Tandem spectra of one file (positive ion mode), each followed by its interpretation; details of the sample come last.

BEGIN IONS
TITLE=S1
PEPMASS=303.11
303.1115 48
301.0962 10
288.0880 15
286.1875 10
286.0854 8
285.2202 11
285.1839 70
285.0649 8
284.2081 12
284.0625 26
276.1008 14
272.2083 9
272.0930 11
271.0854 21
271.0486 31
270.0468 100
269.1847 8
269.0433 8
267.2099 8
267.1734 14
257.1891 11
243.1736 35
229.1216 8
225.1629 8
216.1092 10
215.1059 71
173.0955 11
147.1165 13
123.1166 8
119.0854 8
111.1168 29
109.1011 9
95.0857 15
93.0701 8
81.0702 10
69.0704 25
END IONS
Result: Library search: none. Formula: undetermined. By mass alone: 173.0955 C12H13O+, 147.1165 C11H15+, 123.1166 C9H15+, 119.0854 C9H11+, 111.1168 C8H15+, 109.1011 C8H13+, 95.0857 C7H11+, 93.0701 C7H9+, 81.0702 C6H9+. tR 46.8 min.

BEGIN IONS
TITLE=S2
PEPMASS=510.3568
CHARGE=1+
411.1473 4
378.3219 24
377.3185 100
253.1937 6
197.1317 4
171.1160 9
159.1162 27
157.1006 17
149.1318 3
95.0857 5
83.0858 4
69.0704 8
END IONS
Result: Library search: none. Formula: undetermined. By mass alone: 159.1162 C12H15+, 157.1006 C12H13+. tR 46.8 min.

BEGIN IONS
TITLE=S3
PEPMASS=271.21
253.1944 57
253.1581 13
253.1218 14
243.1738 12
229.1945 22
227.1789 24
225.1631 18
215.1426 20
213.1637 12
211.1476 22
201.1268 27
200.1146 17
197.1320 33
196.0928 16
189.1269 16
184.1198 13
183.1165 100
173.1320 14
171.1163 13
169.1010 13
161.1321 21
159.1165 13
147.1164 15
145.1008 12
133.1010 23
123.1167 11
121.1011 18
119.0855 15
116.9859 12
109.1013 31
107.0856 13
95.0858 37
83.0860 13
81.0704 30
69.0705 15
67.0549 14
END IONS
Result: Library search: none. Formula: undetermined. By mass alone: 123.1167 C9H15+, 109.1013 C8H13+, 95.0858 C7H11+. tR 46.9 min.

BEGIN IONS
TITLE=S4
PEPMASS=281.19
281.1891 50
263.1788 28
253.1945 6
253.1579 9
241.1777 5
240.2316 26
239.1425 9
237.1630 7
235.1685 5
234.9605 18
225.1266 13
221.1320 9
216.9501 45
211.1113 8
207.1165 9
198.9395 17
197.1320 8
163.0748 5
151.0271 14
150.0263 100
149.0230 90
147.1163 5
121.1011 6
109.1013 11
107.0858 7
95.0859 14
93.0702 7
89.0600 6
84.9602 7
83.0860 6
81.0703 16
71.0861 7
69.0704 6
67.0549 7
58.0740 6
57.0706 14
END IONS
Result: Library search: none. Formula: undetermined. By mass alone: 147.1163 C11H15+, 109.1013 C8H13+, 107.0858 C8H11+, 93.0702 C7H9+, 89.0600 C4H9O2+. tR 46.9 min.

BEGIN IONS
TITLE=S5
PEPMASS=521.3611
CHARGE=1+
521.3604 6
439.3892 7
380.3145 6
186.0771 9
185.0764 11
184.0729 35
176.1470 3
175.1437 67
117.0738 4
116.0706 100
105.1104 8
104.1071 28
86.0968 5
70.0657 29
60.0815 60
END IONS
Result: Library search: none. Formula: undetermined. By mass alone: 116.0706 C5H10NO2+, 104.1071 C5H14NO+. tR 46.9 min.

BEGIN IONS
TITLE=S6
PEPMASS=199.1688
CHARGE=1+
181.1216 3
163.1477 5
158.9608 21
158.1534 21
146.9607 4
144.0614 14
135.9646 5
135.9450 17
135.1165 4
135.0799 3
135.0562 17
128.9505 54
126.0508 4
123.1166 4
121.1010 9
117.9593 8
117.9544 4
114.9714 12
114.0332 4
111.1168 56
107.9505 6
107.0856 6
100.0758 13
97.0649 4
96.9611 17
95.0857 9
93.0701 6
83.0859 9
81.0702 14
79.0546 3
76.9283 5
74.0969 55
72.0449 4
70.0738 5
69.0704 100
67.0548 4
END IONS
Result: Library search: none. Formula: undetermined. By mass alone: 158.1534 C9H20NO+, 111.1168 C8H15+, 95.0857 C7H11+, 81.0702 C6H9+. tR 46.8 min.

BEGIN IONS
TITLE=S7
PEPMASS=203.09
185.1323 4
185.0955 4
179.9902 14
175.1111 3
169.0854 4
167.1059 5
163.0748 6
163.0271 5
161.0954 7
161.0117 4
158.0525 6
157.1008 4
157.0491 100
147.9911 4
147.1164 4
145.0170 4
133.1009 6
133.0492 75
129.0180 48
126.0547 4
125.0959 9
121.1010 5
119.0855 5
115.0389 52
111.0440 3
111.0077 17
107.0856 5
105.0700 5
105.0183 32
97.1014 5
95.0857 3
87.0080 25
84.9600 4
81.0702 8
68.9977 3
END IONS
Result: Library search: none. Formula: undetermined. By mass alone: 157.0491 C7H9O4+, 133.1009 C10H13+, 133.0492 C5H9O4+, 129.0180 C5H5O4+, 125.0959 C8H13O+, 115.0389 C5H7O3+, 105.0183 C3H5O4+, 87.0080 C3H3O3+, 81.0702 C6H9+. tR 46.8 min.

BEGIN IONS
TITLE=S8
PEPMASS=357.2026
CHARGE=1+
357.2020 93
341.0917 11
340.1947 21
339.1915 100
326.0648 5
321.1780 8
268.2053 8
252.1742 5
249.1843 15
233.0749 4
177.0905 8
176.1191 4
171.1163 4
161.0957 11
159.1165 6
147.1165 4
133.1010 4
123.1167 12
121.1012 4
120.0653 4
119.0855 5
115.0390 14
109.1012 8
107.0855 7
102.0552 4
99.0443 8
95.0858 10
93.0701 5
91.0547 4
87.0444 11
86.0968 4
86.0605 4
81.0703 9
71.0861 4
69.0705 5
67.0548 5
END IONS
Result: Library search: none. Formula: undetermined. By mass alone: 159.1165 C12H15+, 123.1167 C9H15+, 115.0390 C5H7O3+, 109.1012 C8H13+, 107.0855 C8H11+, 99.0443 C5H7O2+, 95.0858 C7H11+, 87.0444 C4H7O2+. tR 46.9 min.

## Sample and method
Sample origin: Aspergillus wentii
Mass spectrometer: Q Exactive
Title: FAC-MS A terreus
